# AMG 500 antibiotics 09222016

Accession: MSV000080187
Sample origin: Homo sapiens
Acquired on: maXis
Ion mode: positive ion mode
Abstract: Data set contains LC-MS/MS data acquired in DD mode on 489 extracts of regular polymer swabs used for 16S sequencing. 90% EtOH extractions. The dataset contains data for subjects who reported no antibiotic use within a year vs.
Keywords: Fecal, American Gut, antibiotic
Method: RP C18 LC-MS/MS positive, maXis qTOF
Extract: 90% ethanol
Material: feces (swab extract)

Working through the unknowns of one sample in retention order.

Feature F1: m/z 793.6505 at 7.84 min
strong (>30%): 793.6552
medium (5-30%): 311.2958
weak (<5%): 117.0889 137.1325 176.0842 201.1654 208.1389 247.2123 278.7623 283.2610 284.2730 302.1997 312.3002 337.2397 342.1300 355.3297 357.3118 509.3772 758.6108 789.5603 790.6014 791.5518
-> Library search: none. Formula: undetermined. Low-mass fragments fit 137.1325 C10H17+.

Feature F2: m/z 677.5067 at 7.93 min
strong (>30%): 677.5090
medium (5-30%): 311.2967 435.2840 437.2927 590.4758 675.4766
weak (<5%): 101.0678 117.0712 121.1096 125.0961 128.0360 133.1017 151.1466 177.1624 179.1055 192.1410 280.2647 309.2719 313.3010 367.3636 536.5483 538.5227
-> Tentatively NAGlySer 15:0/17:0, CCCCCCCCCCCCCCC(=O)OC(CCCCCCCC)CCCCCCCC(=O)NCC(=O)NC(CO)C(=O)O or a related isomer (C37H70N2O7, [M+Na]+). This ion alone may not settle the call.
Peak formulas, by exact mass: 677.5090 = C37H70N2NaO7+ precursor; 590.4758 = C34H65NNaO5+ loss of C3H5NO2; 538.5227 = C34H68NO3+; 437.2927 = C25H41O6+; 435.2840 = C22H40N2NaO5+; 311.2967 = C20H39O2+; 280.2647 = C18H34NO+; 179.1055 = C9H16NaO2+; 133.1017 = C10H13+; 125.0961 = C8H13O+; 117.0712 = C9H9+

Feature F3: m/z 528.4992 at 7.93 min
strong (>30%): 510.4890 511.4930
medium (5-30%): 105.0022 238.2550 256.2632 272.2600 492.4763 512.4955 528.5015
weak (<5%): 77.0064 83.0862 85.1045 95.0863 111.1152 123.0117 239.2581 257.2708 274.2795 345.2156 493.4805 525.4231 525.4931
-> A weak lead: Cer 32:0;O3, C32H65NO4, [M+H]+. A better scan would help confirm this.
Peak formulas, by exact mass: 528.5015 = C32H66NO4+ precursor; 510.4890 = C32H64NO3+ loss of H2O; 272.2600 = C16H34NO2+; 256.2632 = C16H34NO+; 238.2550 = C16H32N+; 95.0863 = C7H11+

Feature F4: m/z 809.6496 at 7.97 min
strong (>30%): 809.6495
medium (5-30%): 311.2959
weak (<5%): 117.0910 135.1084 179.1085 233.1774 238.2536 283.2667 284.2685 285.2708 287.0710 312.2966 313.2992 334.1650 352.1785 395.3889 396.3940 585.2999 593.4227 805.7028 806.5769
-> Ion formula probably C46H90NaO9+. This ion alone may not settle the call.

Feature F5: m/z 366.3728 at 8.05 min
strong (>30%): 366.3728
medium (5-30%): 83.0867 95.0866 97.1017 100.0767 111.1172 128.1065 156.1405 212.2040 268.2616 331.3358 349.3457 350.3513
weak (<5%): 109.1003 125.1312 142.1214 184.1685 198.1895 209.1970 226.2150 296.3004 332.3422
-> Composition C24H48NO+; not identified further. A better scan would help confirm this.

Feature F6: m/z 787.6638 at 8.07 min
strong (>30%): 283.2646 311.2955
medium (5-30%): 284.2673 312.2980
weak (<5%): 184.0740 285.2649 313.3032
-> Tentatively CCCCCCCCCCCCCCCCCC(=O)OCCOCCOCCOCCOCCOCCOC(=O)CCCCCCCCCCCCCCC or a related isomer (C46H90O9, [M+H]+).
Structure candidates for C46H90O9 [M+H]+, most likely first: 65% CCCCCCCCCCCCCCCCCC(=O)OCCOCCOCCOCCOCCOCCOC(=O)CCCCCCCCCCCCCCC; 35% none of these
Peak formulas, by exact mass: 311.2955 = C20H39O2+; 283.2646 = C18H35O2+

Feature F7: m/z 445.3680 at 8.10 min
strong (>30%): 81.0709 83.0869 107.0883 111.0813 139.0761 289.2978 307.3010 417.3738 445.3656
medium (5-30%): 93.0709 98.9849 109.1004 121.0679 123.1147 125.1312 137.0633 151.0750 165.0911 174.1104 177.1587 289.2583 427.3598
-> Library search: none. Tentative formulas, best first: C29H49O3+ (52% of fragment height). Assuming C29H49O3+: assigned ions: 427.3598 C29H47O2+, 417.3738 C28H49O2+, 307.3010 C21H39O+, 165.0911 C10H13O2+, 139.0761 C8H11O2+, 111.0813 C7H11O+, 93.0709 C7H9+, 83.0869 C6H11+, 81.0709 C6H9+. Neutral losses: H2O to 427.3598, CO to 417.3738.

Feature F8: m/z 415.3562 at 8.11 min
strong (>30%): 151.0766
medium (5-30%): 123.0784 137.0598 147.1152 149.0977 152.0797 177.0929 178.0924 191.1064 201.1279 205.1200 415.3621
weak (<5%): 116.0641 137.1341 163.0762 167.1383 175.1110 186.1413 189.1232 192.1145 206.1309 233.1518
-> Ion formula probably C28H47O2+.
Structure candidates for C28H46O2 [M+H]+, most likely first: 28% CC(C)=CCCC(C)CCCC(C)CCCC1(C)CCc2cc(O)c(C)c(C)c2O1; 13% CC(C)=CCCC(C)CCCC(C)CCCC1(C)CCc2c(C)c(O)cc(C)c2O1; 59% none of these
Peak formulas, by exact mass: 415.3621 = C28H47O2+ precursor; 201.1279 = C14H17O+; 191.1064 = C12H15O2+; 151.0766 = C9H11O2+; 149.0977 = C10H13O+; 137.0598 = C8H9O2+

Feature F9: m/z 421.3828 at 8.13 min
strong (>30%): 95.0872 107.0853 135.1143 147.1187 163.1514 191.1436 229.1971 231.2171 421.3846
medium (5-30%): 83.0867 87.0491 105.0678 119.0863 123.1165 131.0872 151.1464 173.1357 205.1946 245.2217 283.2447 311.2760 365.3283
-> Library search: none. Formula: undetermined. Low-mass fragments fit 119.0863 C9H11+, 107.0853 C8H11+, 83.0867 C6H11+.

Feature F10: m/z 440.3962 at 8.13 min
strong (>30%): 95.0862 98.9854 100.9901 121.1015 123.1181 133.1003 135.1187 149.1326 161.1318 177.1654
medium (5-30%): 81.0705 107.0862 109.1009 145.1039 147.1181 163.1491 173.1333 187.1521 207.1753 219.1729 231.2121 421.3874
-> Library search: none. Formula: undetermined. Low-mass fragments fit 173.1333 C13H17+, 163.1491 C12H19+, 149.1326 C11H17+, 147.1181 C11H15+, 123.1181 C9H15+, 121.1015 C9H13+, 109.1009 C8H13+, 107.0862 C8H11+, 95.0862 C7H11+, 81.0705 C6H9+.

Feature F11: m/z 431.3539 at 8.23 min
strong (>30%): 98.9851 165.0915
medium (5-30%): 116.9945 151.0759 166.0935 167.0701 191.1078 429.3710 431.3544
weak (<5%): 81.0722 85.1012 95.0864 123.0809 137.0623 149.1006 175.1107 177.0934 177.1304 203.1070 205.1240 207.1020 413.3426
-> Ion formula probably C28H47O3+. A better scan would help confirm this. Much of the strong signal is not assigned to this ion.

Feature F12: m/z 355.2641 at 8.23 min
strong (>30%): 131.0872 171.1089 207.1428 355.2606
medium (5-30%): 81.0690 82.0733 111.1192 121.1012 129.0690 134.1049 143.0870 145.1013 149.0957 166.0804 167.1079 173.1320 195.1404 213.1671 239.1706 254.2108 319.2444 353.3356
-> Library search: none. Formula: undetermined. Neutral losses: 2 H2O to 319.2444. Low-mass fragments fit 145.1013 C11H13+, 143.0870 C11H11+, 121.1012 C9H13+.

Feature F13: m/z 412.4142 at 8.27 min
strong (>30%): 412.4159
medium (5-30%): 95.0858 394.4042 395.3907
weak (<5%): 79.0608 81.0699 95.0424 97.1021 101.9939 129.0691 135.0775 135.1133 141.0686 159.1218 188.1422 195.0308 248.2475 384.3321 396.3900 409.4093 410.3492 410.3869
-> Tentatively NAE 24:0, CCCCCCCCCCCCCCCCCCCCCCCC(=O)NCCO or a related isomer (C26H53NO2, [M+H]+).
Peak formulas, by exact mass: 412.4159 = C26H54NO2+ precursor; 395.3907 = C26H51O2+ loss of NH3; 394.4042 = C26H52NO+ loss of H2O; 97.1021 = C7H13+; 95.0858 = C7H11+; 81.0699 = C6H9+

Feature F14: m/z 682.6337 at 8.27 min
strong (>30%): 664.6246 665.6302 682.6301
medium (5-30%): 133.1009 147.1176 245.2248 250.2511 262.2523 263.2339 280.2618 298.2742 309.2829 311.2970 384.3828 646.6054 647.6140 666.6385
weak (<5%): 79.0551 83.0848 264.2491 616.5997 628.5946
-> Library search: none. Formula: undetermined. Neutral losses: H2O to 664.6246. Low-mass fragments fit 147.1176 C11H15+.

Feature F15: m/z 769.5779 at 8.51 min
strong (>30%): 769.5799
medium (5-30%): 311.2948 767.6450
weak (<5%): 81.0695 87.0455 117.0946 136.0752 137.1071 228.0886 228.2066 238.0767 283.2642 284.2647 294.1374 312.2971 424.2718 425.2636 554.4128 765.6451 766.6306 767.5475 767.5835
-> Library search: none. Formula: undetermined. Low-mass fragments fit 137.1071 C8H13N2+, 81.0695 C6H9+.

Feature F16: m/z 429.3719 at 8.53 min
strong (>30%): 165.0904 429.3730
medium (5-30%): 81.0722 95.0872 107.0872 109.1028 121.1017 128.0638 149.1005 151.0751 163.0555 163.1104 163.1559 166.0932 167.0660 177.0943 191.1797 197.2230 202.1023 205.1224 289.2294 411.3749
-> Composition C29H49O2+; not identified further. A better scan would help confirm this.

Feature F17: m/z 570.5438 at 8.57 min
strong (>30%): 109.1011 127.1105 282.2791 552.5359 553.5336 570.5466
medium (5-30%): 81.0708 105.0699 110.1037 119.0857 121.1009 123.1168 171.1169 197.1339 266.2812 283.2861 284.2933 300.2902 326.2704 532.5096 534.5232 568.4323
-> A weak lead: Cer 35:0;O3, C35H71NO4, [M+H]+. A better scan would help confirm this.
Peak formulas, by exact mass: 570.5466 = C35H72NO4+ precursor; 552.5359 = C35H70NO3+ loss of H2O; 300.2902 = C18H38NO2+; 282.2791 = C18H36NO+; 171.1169 = C13H15+; 123.1168 = C9H15+; 121.1009 = C9H13+; 119.0857 = C9H11+; 109.1011 = C8H13+; 105.0699 = C8H9+; 81.0708 = C6H9+

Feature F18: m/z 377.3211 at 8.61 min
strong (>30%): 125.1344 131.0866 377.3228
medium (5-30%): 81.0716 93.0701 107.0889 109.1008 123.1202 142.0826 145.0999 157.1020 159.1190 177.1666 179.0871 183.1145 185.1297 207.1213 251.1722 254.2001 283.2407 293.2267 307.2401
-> Composition C28H41+; not identified further. A better scan would help confirm this.

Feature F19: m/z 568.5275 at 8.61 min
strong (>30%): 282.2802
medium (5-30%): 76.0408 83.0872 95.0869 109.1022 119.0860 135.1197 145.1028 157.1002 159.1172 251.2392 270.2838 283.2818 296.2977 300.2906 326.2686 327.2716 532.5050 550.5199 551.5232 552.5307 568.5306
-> Likely formula C35H69NO4 ([M+H]+, ion C35H70NO4+).
Peak formulas, by exact mass: 568.5306 = C35H70NO4+ precursor; 550.5199 = C35H68NO3+ loss of H2O; 326.2686 = C19H36NO3+; 300.2906 = C18H38NO2+; 296.2977 = C19H38NO+; 282.2802 = C18H36NO+; 251.2392 = C17H31O+; 159.1172 = C12H15+; 145.1028 = C11H13+; 119.0860 = C9H11+; 109.1022 = C8H13+; 95.0869 = C7H11+

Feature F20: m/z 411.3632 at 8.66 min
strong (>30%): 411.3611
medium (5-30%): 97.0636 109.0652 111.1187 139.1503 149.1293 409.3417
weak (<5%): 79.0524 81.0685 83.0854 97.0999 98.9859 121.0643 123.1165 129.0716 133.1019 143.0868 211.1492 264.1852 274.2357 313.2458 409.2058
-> Ion formula probably C29H47O+. A better scan would help confirm this.

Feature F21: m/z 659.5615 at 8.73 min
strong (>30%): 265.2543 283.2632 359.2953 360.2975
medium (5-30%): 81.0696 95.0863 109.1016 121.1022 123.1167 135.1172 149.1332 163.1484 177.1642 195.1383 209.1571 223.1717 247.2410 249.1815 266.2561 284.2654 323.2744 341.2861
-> Likely formula C42H74O5 ([M+H]+, ion C42H75O5+). Likely class: Steroids and steroid derivatives.
Peak formulas, by exact mass: 359.2953 = C24H39O2+; 341.2861 = C24H37O+; 323.2744 = C24H35+; 283.2632 = C18H35O2+; 265.2543 = C18H33O+; 195.1383 = C12H19O2+; 177.1642 = C13H21+; 163.1484 = C12H19+; 149.1332 = C11H17+; 135.1172 = C10H15+; 123.1167 = C9H15+; 121.1022 = C9H13+; 109.1016 = C8H13+; 95.0863 = C7H11+; 81.0696 = C6H9+

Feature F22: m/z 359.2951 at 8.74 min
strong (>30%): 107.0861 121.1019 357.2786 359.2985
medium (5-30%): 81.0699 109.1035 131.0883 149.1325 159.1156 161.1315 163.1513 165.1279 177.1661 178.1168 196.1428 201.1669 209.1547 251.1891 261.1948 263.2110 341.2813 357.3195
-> Composition C24H39O2+; not identified further. May be an in-source fragment.
